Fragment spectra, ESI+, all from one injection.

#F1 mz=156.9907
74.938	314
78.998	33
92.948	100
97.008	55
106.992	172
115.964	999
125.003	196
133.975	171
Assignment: Reads as inorganic or metal-containing ion. A better scan would help confirm this. Confidence 0.78. RT 6.1 min.

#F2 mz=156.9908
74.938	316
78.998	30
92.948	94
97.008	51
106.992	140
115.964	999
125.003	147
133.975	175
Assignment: Reads as inorganic or metal-containing ion. A better scan would help confirm this. Confidence 0.78. RT 6.1 min.

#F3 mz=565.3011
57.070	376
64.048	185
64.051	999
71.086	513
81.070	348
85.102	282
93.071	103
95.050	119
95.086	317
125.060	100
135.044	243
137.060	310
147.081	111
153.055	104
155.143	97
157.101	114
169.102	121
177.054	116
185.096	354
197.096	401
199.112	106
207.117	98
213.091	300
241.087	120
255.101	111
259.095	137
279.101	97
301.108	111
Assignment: Fragments with one fitting formula: 169.102 C13H13+, 157.101 C12H13+, 155.143 C10H19O+, 153.055 C8H9O3+, 125.060 C7H9O2+, 95.086 C7H11+, 95.050 C6H7O+, 93.071 C7H9+, 85.102 C6H13+, 81.070 C6H9+, 71.086 C5H11+, 57.070 C4H9+. No confident formula. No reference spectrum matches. RT 6.2 min.

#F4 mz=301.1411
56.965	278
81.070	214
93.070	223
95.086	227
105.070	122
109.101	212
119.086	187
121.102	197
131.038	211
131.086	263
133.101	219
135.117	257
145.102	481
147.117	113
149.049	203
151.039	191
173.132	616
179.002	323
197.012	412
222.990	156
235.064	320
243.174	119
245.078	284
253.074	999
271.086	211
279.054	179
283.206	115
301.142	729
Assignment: Fragments with one fitting formula: 173.132 C13H17+, 147.117 C11H15+, 145.102 C11H13+, 135.117 C10H15+, 133.101 C10H13+, 131.086 C10H11+, 121.102 C9H13+, 119.086 C9H11+, 109.101 C8H13+, 105.070 C8H9+, 95.086 C7H11+, 93.070 C7H9+, 81.070 C6H9+. No confident formula. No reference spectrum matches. RT 6.0 min.

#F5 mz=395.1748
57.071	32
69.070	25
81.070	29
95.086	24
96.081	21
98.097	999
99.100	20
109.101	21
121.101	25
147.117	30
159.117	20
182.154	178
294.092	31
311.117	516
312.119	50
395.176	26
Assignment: Fragments with one fitting formula: 98.097 C6H12N+. No confident formula. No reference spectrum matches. RT 6.2 min.

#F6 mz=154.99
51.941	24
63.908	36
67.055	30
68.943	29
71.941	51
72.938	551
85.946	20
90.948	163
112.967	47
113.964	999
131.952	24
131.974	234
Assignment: Reads as inorganic or metal-containing ion. Confidence 0.80. RT 6.2 min.

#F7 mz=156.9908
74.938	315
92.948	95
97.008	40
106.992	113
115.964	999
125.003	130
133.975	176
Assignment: Reads as inorganic or metal-containing ion. A better scan would help confirm this. Confidence 0.78. RT 6.2 min.

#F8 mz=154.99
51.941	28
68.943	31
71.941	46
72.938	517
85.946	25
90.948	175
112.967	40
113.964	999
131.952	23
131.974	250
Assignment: Reads as inorganic or metal-containing ion. Confidence 0.80. RT 6.2 min.

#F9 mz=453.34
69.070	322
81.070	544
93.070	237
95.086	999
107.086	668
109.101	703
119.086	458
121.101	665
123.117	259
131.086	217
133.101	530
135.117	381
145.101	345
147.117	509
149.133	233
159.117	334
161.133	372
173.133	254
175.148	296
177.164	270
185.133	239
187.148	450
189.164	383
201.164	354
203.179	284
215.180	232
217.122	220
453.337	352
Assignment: Fragments with one fitting formula: 173.133 C13H17+, 161.133 C12H17+, 159.117 C12H15+, 149.133 C11H17+, 147.117 C11H15+, 145.101 C11H13+, 135.117 C10H15+, 133.101 C10H13+, 131.086 C10H11+, 123.117 C9H15+, 121.101 C9H13+, 119.086 C9H11+, 109.101 C8H13+, 107.086 C8H11+, 95.086 C7H11+, 93.070 C7H9+, 81.070 C6H9+, 69.070 C5H9+. No confident formula. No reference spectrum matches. RT 6.2 min.

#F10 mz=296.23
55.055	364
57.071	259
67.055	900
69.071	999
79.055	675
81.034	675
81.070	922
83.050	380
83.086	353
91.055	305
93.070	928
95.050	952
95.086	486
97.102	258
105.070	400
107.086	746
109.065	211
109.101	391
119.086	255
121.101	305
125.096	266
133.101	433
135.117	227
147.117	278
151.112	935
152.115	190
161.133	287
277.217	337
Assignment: Tentatively the lipid FA 18:3;O (C18H30O3, [M+H]+). The selected precursor is its M+1 isotope peak. Confidence 0.52. RT 6.0 min.

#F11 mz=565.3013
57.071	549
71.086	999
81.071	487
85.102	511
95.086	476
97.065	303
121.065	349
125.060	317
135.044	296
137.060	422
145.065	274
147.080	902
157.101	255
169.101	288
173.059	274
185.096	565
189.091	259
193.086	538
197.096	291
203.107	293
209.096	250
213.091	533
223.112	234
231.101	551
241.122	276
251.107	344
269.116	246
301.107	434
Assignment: Fragments with one fitting formula: 169.101 C13H13+, 157.101 C12H13+, 125.060 C7H9O2+, 121.065 C8H9O+, 97.065 C6H9O+, 95.086 C7H11+, 85.102 C6H13+, 81.071 C6H9+, 71.086 C5H11+. No confident formula. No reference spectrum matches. RT 6.1 min.

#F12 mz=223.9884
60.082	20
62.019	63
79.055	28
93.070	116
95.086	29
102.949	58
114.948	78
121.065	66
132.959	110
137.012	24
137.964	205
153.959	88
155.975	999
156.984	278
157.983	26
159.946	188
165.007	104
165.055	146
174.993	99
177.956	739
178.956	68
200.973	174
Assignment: Reads as inorganic or metal-containing ion. Confidence 0.80. RT 6.2 min.

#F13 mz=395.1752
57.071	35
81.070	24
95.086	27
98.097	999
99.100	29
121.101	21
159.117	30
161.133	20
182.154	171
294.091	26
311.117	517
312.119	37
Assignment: Fragments with one fitting formula: 98.097 C6H12N+. No confident formula. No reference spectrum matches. RT 6.1 min.

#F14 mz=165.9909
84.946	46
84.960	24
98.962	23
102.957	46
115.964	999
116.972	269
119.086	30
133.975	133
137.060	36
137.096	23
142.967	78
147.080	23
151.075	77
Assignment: Reads as inorganic or metal-containing ion. Confidence 0.80. RT 6.1 min.

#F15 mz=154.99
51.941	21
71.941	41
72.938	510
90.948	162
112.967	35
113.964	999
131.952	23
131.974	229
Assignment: Reads as inorganic or metal-containing ion. Confidence 0.80. RT 6.1 min.

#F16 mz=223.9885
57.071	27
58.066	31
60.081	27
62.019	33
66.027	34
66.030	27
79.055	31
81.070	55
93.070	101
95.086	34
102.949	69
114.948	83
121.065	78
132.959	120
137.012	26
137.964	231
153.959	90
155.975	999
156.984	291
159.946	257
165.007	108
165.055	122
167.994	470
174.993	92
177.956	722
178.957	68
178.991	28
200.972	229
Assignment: Reads as inorganic or metal-containing ion. Confidence 0.80. RT 6.2 min.

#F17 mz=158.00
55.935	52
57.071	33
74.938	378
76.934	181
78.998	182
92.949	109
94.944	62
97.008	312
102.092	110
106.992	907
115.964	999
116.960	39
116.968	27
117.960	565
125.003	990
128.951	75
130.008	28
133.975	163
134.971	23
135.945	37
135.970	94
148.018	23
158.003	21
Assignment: Reads as inorganic or metal-containing ion. A better scan would help confirm this. Confidence 0.78. RT 6.1 min.

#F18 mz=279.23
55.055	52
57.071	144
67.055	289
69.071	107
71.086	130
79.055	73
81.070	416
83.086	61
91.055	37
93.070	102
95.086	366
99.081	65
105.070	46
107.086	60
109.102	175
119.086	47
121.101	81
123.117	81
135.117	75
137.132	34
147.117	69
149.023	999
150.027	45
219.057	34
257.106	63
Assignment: Fragments with one fitting formula: 147.117 C11H15+, 135.117 C10H15+, 99.081 C6H11O+, 83.086 C6H11+, 79.055 C6H7+, 71.086 C5H11+, 67.055 C5H7+. No confident formula. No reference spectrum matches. RT 6.1 min.

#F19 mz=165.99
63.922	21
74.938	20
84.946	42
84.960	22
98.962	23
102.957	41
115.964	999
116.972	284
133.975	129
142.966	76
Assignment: Reads as inorganic or metal-containing ion. Confidence 0.80. RT 6.2 min.

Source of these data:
Organism: Euphorbiaceae
MS platform: Q-Exactive Plus
Study design: Crude ethyl acetate extracts of many endemic New Caledonian Euphorbiaceae plant specimens were profiled by untargeted LC-MS/MS for biodiversity and natural product discovery. Each run is a different specimen extract.
Preparation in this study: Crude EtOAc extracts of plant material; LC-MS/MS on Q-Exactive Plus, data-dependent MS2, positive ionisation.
Setting: New Caledonia
Method: Q-Exactive Plus, ddMS2, positive mode
Material: plant crude extract
Extract: ethyl acetate
Study: New Caledonian Euphorbiaceae part2
MassIVE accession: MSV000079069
